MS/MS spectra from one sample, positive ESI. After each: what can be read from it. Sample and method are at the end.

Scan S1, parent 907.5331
(81.034) 129 = C5H5O+
(87.041) 181
(99.080) 162 = C6H11O+
(173.115) 111
(226.952) 129
(232.100) 125 = C16H12N2+•
(325.234) 125
(337.110) 432 = C12H18N4NaO6+
(337.215) 133
(338.232) 148 = C19H32NO4+
(365.130) 129
(467.782) 155
(502.194) 125
(525.232) 255 = C36H31NO3+•
(545.324) 133
(553.225) 1000 = C35H29N4O3+
(554.229) 428
(556.242) 125
(557.227) 140 = C35H34NaO5+
(576.704) 125
(590.425) 129
(597.203) 159
(627.392) 114
(628.238) 188 = C36H35N3NaO6+
(629.228) 675
(630.248) 417
(863.545) 181 = C54H72N4NaO4+ (loss of CO2)
(864.578) 148
(876.318) 129
(903.121) 214
(903.374) 140
(903.621) 314
(904.124) 207
(904.642) 188
(905.633) 166
(907.539) 900 = C55H72N4NaO6+ (precursor)
Ion formula probably C55H72N4NaO6+. Observed at 593 s.

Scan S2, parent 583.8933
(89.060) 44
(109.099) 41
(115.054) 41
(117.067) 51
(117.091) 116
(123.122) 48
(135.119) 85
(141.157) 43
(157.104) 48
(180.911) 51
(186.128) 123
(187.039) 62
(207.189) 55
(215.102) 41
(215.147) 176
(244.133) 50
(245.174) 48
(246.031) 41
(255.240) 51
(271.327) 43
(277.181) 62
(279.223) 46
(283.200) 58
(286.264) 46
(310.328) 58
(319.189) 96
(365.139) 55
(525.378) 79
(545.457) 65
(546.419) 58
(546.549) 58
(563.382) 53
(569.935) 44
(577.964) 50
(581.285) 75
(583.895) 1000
By mass alone: 115.054 C9H7+, 89.060 C4H9O2+. No confident formula. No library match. Observed at 435 s.

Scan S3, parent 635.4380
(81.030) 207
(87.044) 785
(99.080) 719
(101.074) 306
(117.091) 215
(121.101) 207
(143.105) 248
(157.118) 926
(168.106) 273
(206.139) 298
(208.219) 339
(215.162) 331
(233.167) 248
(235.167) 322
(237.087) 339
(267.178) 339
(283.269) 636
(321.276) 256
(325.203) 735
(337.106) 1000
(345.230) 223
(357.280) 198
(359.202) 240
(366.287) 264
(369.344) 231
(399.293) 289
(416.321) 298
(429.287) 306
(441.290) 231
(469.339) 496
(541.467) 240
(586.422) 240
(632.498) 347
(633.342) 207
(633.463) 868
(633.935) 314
By mass alone: 121.101 C9H13+, 87.044 C4H7O2+. No confident formula. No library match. Observed at 517 s.

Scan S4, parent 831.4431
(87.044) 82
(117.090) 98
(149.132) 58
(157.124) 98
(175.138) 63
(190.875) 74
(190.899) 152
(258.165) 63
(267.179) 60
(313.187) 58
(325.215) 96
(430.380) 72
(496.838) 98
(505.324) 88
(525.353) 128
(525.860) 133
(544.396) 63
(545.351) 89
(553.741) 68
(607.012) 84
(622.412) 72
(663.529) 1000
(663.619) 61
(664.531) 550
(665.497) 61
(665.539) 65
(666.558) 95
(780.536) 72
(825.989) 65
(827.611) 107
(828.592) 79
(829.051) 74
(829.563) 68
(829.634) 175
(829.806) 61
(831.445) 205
By mass alone: 149.132 C11H17+, 87.044 C4H7O2+. No confident formula. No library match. Observed at 591 s.

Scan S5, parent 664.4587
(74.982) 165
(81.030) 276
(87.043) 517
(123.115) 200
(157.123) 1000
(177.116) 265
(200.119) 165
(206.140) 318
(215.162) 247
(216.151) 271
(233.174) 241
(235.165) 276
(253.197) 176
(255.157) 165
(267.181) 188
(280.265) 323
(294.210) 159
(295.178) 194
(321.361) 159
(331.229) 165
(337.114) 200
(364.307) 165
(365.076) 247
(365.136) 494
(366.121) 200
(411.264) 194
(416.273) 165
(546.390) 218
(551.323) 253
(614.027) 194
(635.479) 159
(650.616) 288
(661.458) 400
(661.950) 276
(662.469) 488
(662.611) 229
By mass alone: 157.123 C9H17O2+, 87.043 C4H7O2+. No confident formula. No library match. Observed at 527 s.

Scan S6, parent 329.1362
(107.051) 76
(149.059) 1000 = C9H9O2+ (loss of C8H13NaO3)
(164.114) 105
(175.081) 82
(176.080) 82
(176.096) 90
(205.832) 87
(209.089) 82
(211.071) 90
(211.098) 93
(212.077) 82
(212.973) 102
(222.098) 87
(222.149) 105
(223.067) 90
(226.010) 102
(226.100) 201 = C15H14O2+•
(233.096) 108 = C17H13O+ (loss of H9NaO4)
(233.970) 85
(237.037) 87
(238.191) 85
(251.082) 85
(253.120) 143 = C15H18NaO2+ (loss of C2H4O3)
(254.089) 111
(255.104) 87
(256.055) 73
(259.986) 85
(267.093) 82
(272.184) 99
(279.096) 423
(281.079) 102
(299.056) 73
(306.019) 96
(312.072) 76
(322.160) 93
(329.134) 755 = C17H22NaO5+ (precursor)
Ion formula probably C17H22NaO5+. Observed at 119 s.

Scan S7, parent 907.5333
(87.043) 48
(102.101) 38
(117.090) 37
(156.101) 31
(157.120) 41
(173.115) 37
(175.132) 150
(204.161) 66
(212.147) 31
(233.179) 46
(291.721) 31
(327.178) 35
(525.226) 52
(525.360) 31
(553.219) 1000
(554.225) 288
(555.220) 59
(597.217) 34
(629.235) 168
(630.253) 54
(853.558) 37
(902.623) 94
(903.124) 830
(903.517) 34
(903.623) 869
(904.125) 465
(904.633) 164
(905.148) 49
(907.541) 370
Ion formula probably C55H72N4NaO6+. Much of the strong signal is not assigned to this ion. Observed at 567 s.

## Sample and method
Source: Homo sapiens
Mass spectrometer: maXis
Material: feces
Title: Danone fermentation study
